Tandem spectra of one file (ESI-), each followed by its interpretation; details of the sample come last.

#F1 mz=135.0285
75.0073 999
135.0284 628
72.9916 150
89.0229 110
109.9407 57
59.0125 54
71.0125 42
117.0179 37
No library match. Formula: undetermined. Losses from the precursor: CH2O2 to 89.0229, C2H4O2 to 75.0073. Retention 6.8 min. Collision energy 35.

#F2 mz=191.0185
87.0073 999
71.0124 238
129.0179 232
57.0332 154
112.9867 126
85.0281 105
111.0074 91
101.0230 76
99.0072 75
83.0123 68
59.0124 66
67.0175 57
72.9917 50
Composition C6H7O7-; not identified further. Retention 6.9 min. Collision energy 35.

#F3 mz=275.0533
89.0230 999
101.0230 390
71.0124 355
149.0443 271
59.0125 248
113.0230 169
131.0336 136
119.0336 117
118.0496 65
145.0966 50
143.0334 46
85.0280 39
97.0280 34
Ion formula probably C8H16ClO8-. Retention 6.9 min. Collision energy 35.

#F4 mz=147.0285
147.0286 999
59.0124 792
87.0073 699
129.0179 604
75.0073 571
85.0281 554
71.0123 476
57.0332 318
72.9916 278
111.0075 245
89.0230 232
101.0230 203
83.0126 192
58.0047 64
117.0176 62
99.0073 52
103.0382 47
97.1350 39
Composition C5H7O5-; not identified further. Retention 7.0 min. Collision energy 35.

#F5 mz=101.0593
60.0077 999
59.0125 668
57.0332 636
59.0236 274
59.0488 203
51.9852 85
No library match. Formula: undetermined. Losses from the precursor: C3H6 to 59.0125. The spectrum may be mixed. Retention 7.0 min. Collision energy 35.

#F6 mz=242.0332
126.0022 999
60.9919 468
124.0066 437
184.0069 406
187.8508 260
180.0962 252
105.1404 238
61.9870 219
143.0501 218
Ion formula probably C6H12NO7S-. A better scan would help confirm this. Retention 7.0 min. Collision energy 35.

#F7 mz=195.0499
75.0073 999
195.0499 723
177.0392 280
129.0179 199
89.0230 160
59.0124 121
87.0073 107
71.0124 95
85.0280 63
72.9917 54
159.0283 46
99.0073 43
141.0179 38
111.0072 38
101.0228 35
Ion formula probably C6H11O7-. A better scan would help confirm this. Retention 7.1 min. Collision energy 35.

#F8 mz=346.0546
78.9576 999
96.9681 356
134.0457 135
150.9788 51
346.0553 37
Ion formula probably C10H13N5O7P-. A better scan would help confirm this. Retention 7.1 min. Collision energy 35.

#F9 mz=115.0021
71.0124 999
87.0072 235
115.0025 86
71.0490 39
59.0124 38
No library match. Formula: undetermined. Losses from the precursor: CO to 87.0072, CO2 to 71.0124. Retention 7.1 min. Collision energy 35.

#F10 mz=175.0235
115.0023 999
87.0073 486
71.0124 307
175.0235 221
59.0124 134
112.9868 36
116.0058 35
Ion formula probably C6H7O6-. Another ion of the same compound would help confirm this. Retention 7.1 min. Collision energy 35.

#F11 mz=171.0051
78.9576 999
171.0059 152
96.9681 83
C3H8O6P-; most likely C3H9O6P as [M-H]-. No structure assigned. Retention 7.2 min. Collision energy 35.

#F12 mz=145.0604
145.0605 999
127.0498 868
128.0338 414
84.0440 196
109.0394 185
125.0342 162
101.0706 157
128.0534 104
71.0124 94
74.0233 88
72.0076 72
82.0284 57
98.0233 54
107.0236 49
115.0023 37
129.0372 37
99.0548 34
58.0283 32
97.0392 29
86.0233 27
[M-H]- of C5H10N2O3, probably Glutamine, NC(=O)CCC(N)C(=O)O. Retention 7.2 min. Collision energy 35.

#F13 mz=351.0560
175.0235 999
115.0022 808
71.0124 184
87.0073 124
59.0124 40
Composition C12H15O12-; not identified further. Retention 7.3 min. Collision energy 35.

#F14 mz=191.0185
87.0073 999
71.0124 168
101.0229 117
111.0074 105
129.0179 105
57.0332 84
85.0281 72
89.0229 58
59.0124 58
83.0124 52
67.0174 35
C6H7O7-; most likely C6H8O7 as [M-H]-. No structure assigned. Retention 7.3 min. Collision energy 35.

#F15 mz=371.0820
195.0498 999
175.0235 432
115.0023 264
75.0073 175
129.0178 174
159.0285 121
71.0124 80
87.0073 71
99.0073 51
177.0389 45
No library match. Tentative formulas, best first: C13H15N4O9- (94% of fragment height). Losses from the precursor: C6H8O6 to 195.0498. Retention 7.4 min. Collision energy 35.

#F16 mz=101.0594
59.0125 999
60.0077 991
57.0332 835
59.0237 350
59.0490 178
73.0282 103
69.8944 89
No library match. Formula: undetermined. Losses from the precursor: C2H4 to 73.0282, C2H2O to 59.0490, C3H6 to 59.0125. Retention 7.4 min. Collision energy 35.

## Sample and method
Source: Mus musculus
Instrument: Thermo Q Exactive Orbitrap
Preparation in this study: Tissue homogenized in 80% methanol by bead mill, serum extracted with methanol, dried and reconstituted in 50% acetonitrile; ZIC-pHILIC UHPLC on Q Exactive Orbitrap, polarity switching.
Treatment: 13C-glucose infusion of dam for 3 hours
Material: fetal brain
Genotype: wild type dam
Time: embryonic day 15
Health: normal pregnancy (euglycemic)
Dataset: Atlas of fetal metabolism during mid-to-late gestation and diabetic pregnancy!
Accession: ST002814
